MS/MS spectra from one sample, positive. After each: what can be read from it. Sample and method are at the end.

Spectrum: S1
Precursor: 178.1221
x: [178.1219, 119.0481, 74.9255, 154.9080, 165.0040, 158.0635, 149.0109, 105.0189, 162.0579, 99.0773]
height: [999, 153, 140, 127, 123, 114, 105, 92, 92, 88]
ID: Tentative composition C11H16NO+. Retention time: 4.9 min.

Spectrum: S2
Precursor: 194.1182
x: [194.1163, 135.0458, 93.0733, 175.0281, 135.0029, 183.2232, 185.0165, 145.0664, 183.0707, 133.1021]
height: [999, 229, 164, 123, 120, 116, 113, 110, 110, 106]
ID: Tentative composition C11H16NO2+. A better scan would help confirm this. Retention time: 4.9 min.

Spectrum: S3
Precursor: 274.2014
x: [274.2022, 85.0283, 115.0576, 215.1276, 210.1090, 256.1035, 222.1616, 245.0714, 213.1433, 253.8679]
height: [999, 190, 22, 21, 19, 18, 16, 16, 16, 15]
annotation: ["C14H28NO4+ precursor", "C4H5O2+", null, "C11H19O4+", null, null, null, null, null, null]
ID: The ion is C14H28NO4+. A better scan would help confirm this. Retention time: 4.9 min.

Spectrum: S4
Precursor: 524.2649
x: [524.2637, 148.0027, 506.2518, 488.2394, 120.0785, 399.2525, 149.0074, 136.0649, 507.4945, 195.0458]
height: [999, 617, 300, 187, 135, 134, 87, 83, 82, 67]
annotation: ["C25H43NNaO7S+ precursor", null, "C25H41NNaO6S+", null, "C6H11NNa+", null, null, null, null, "C10H11O2S+"]
ID: [M+Na]+ of C25H43NO7S; probably CC(CC(=O)NCCS(=O)(=O)O)C1CCC2C3C(O)CC4CC(O)CCC4(C)C3CC(O)C12C or a near isomer. Retention time: 5.0 min.

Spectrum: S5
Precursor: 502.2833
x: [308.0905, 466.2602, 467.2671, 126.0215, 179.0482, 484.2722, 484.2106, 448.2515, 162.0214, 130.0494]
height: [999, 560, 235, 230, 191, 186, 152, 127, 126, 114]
annotation: [null, "C25H40NO5S+", "C25H41NO5S+•", "C2H8NO3S+", "C13H7O+", "C25H42NO6S+", null, "C25H38NO4S+", "C5H8NO3S+", "C5H8NO3+"]
ID: Tentative composition C25H44NO7S+. A better scan would help confirm this. Retention time: 5.0 min.
Chance of each structure for C25H43NO7S [M+H]+: CC(CC(=O)NCCS(=O)(=O)O)C1CCC2C3C(O)CC4CC(O)CCC4(C)C3CC(O)C12C (4%); CC(CCC(=O)NCS(=O)(=O)O)C1CCC2C3C(O)CC4CC(O)CCC4(C)C3CC(O)C12C (3%); CC12CCC(O)CC1CC(O)C1C2CC(O)C2(C)C(CCCC(=O)NCCS(=O)(=O)O)CCC12 (3%); other (90%)

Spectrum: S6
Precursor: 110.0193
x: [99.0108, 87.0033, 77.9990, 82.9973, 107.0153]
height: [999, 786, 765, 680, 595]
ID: Probably not a sample metabolite as such: magnesium adduct ion, MgC2H7O2Na+. A better scan would help confirm this. Retention time: 5.0 min.

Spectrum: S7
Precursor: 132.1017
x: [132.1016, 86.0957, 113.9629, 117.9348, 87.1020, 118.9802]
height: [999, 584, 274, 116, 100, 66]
annotation: ["C6H14NO2+ precursor", "C5H12N+", null, null, null, null]
ID: Ion C6H14NO2+, likely [M+H]+ of C6H13NO2; structure open. Retention time: 5.0 min.
Chance of each structure for C6H13NO2 [M+H]+: Leucine, CC(C)CC(N)C(=O)O (30%); Isoleucine, CCC(C)C(N)C(=O)O (5%); other (65%)

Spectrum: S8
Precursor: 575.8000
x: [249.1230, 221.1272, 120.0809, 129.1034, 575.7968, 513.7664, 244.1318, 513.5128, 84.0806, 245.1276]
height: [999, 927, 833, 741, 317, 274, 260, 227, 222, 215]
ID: Low-mass fragments fit 120.0809 C8H10N+, 84.0806 C5H10N+. Often a marker: 120.0809 (phenylalanine immonium), 84.0806 (lysine or pipecolate immonium); isomers are possible. Retention time: 5.0 min.

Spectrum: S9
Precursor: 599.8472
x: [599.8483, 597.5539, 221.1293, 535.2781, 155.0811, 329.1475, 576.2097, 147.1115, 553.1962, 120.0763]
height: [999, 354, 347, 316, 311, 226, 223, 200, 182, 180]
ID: Low-mass fragments fit 147.1115 C6H15N2O2+. Retention time: 5.1 min.

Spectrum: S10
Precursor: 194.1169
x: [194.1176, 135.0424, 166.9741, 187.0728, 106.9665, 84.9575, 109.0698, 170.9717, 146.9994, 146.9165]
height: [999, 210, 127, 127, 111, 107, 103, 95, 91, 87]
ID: Tentative composition C11H16NO2+. Retention time: 5.1 min.

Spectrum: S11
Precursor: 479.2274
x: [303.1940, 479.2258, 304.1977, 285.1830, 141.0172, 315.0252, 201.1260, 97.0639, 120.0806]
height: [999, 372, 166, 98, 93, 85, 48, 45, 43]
annotation: ["C19H27O3+", "C25H35O9+ precursor", null, "C19H25O2+", "C6H5O4+", null, "C14H17O+", "C6H9O+", null]
ID: Tentative composition C25H35O9+. Retention time: 5.1 min.
Chance of each structure for C25H34O9 [M+H]+: 4-Hadg, CC12CCC3C(CCC4=C(OC5OC(C(=O)O)C(O)C(O)C5O)C(=O)CCC43C)C1CCC2=O (19%); other (81%)

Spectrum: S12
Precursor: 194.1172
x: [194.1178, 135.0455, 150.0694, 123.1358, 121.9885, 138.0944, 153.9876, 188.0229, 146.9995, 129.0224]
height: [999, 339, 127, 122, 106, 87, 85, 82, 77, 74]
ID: Tentative composition C11H16NO2+. Retention time: 5.1 min.

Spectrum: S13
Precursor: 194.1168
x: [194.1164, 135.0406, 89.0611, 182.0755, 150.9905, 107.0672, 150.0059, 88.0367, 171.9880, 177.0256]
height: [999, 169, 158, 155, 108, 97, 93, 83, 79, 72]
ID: Tentative composition C11H16NO2+. Retention time: 5.1 min.

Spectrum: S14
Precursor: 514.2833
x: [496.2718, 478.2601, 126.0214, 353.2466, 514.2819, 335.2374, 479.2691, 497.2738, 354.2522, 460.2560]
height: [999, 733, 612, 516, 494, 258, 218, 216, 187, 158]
annotation: ["C26H42NO6S+", "C26H40NO5S+", "C2H8NO3S+", "C24H33O2+", "C26H44NO7S+ precursor", null, "C26H41NO5S+•", null, null, null]
ID: Ion C26H44NO7S+, likely [M+H]+ of C26H43NO7S; structure open. Class: Steroids and steroid derivatives. Retention time: 5.2 min.
Chance of each structure for C26H43NO7S [M+H]+: CC(CCC(=O)NCCS(=O)(=O)O)C1CCC2C3C(=O)C(O)C4CC(O)CCC4(C)C3CCC12C (in silico) (11%); 7-oxo-taurodeoxycholate, CC(CCC(=O)NCCS(=O)(=O)O)C1CCC2C3C(=O)CC4CC(O)CCC4(C)C3CC(O)C12C (9%); other (80%)

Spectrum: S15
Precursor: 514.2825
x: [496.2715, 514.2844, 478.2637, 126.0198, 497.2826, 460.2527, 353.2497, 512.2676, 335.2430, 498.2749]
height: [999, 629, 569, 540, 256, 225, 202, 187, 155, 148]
annotation: ["C26H42NO6S+", "C26H44NO7S+ precursor", "C26H40NO5S+", null, null, "C26H38NO4S+", "C21H37O2S+", null, "C17H35O6+", null]
ID: Ion C26H44NO7S+, likely [M+H]+ of C26H43NO7S; structure open. Retention time: 5.2 min.
Chance of each structure for C26H43NO7S [M+H]+: CC(CCC(=O)NCCS(=O)(=O)O)C1CCC2C3C(=O)C(O)C4CC(O)CCC4(C)C3CCC12C (in silico) (11%); 7-oxo-taurodeoxycholate, CC(CCC(=O)NCCS(=O)(=O)O)C1CCC2C3C(=O)CC4CC(O)CCC4(C)C3CC(O)C12C (9%); other (80%)

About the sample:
Organism or sample type: Mus musculus
Instrument: maXis
Health: autism spectrum disorder model
Title: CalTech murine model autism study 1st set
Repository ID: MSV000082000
